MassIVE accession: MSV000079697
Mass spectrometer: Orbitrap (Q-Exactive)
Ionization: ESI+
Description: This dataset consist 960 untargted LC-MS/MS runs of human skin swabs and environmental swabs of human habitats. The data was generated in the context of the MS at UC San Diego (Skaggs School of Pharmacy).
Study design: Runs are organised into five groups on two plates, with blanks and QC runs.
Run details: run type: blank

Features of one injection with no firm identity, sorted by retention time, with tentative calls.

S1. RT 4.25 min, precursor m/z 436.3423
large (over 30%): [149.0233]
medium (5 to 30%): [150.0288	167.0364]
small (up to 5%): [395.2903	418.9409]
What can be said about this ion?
Ion C26H46NO4+, likely [M+NH4]+ of C26H42O4; structure open. Likely class: Benzene and substituted derivatives. (p = 0.84).
Chance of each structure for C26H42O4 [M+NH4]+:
  10% Dinonyl phthalate, CCCCCCCCCOC(=O)c1ccccc1C(=O)OCCCCCCCCC
  3% dinonan-2-yl benzene-1,3-dicarboxylate, CCCCCCCC(C)OC(=O)c1cccc(C(=O)OC(C)CCCCCCC)c1
  3% Di(2,6-dimethyl-4-heptyl) phthalate, CC(C)CC(CC(C)C)OC(=O)c1ccccc1C(=O)OC(CC(C)C)CC(C)C
  84% other

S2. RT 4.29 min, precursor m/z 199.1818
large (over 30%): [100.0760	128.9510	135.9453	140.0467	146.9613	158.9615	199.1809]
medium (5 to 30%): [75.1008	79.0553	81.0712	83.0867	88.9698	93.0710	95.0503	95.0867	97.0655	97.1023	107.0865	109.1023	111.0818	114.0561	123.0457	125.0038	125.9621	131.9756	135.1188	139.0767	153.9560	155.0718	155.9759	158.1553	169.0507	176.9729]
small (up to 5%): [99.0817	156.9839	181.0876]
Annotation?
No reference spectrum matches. No formula scored well. By mass alone: 109.1023 C8H13+, 100.0760 C5H10NO+, 97.0655 C6H9O+.

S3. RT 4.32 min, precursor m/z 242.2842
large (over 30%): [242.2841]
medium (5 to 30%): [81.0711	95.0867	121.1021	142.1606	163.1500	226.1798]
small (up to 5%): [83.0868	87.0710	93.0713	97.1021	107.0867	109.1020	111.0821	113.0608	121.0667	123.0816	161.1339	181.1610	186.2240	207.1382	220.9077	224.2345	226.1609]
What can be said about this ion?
The ion is C16H36N+. A better scan would help confirm this.

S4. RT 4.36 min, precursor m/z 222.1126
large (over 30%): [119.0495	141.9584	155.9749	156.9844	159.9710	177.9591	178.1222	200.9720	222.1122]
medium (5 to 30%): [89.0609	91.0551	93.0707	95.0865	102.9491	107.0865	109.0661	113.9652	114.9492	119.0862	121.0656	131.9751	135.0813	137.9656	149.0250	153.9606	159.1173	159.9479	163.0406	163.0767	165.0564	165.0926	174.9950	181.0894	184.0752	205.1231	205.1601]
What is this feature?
Tentative composition C12H16NO3+. A better scan would help confirm this. Much of the strong signal is not assigned to this ion.

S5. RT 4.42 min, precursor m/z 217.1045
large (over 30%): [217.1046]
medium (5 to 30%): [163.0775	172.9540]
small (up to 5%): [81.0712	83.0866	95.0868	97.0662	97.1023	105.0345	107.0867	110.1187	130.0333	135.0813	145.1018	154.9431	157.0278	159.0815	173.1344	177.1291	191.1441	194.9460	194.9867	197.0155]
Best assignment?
Reads as inorganic or metal-containing ion. A better scan would help confirm this. (p = 0.78)

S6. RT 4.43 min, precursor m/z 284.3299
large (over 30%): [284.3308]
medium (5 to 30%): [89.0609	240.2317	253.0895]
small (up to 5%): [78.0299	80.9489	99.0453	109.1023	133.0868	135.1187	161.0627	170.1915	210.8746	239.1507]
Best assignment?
Tentative composition C19H42N+. A better scan would help confirm this.

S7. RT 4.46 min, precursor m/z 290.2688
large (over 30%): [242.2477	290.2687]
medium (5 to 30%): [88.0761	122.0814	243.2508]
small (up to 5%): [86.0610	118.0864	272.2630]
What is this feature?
Fragments: 242.2477 C15H32NO+, 122.0814 C4H12NO3+, 118.0864 C5H12NO2+, 88.0761 C4H10NO+. Ion C16H36NO3+, likely [M+H]+ of C16H35NO3; structure open. (p = 0.81).
Chance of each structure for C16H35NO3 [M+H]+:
  46% N,N-bis(2-hydroxyethyl)dodecan-1-amine oxide, CCCCCCCCCCCC[N+]([O-])(CCO)CCO
  54% other

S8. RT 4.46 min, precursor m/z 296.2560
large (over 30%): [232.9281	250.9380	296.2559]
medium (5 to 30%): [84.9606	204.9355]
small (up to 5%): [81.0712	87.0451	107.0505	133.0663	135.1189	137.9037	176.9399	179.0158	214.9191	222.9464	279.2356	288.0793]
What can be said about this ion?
Reads as inorganic or metal-containing ion. (p = 0.80)

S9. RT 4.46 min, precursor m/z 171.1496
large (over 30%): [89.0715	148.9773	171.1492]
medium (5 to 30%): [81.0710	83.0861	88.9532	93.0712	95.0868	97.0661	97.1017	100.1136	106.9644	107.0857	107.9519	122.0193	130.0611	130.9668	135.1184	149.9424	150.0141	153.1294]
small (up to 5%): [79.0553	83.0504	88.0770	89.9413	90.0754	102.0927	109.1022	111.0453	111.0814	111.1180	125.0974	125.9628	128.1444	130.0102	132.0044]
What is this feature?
Assigned ions: 107.0857 C8H11+, 97.1017 C7H13+, 89.0715 C3H9N2O+, 83.0861 C6H11+. Ion C9H19N2O+, likely [M+H]+ of C9H18N2O; structure open.

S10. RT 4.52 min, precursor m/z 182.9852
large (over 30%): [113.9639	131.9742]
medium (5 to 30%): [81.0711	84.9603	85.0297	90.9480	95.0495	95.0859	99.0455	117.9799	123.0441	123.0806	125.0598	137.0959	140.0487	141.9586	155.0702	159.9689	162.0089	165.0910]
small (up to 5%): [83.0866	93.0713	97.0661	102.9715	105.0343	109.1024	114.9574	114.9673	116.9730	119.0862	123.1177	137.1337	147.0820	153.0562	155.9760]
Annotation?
Reads as inorganic or metal-containing ion. (p = 0.80)

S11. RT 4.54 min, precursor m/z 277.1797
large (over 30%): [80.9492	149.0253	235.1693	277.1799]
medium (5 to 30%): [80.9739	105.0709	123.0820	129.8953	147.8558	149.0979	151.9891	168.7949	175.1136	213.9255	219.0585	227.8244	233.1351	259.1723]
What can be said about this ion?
The ion is C17H25O3+. A better scan would help confirm this. Much of the strong signal is not assigned to this ion.

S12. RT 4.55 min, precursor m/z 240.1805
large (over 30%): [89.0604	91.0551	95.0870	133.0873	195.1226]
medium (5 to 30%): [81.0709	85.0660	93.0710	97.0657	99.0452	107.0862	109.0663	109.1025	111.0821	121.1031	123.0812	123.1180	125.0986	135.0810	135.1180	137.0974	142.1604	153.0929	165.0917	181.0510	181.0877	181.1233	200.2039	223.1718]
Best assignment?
Tentative composition C10H26NO5+. The call may need more than this one scan. (p = 0.81).
Chance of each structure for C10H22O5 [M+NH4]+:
  36% 3,6,9,12-Tetraoxatetradecan-1-ol, CCOCCOCCOCCOCCO
  64% other

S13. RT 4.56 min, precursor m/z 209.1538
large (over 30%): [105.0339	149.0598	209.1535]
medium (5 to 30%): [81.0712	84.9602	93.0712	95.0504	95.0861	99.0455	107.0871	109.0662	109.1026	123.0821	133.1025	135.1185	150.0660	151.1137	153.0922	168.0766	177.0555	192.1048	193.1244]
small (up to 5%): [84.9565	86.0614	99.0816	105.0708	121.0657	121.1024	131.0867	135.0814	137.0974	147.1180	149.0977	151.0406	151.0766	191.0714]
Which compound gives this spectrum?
The ion is C13H21O2+. A better scan would help confirm this.

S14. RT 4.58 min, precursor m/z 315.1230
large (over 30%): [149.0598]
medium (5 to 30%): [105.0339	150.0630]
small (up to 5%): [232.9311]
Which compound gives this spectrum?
[M+H]+ of C18H18O5; probably Diethylene glycol dibenzoate, O=C(OCCOCCOC(=O)c1ccccc1)c1ccccc1 or a near isomer. (p = 0.89).
Chance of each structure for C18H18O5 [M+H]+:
  42% Diethylene glycol dibenzoate, O=C(OCCOCCOC(=O)c1ccccc1)c1ccccc1
  58% other

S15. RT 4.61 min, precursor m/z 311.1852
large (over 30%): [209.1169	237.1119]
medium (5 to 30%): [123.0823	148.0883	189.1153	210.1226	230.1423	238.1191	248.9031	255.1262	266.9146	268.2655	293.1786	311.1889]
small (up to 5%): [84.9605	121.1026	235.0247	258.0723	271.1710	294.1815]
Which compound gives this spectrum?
Tentative composition C17H27O5+. (p = 0.58)
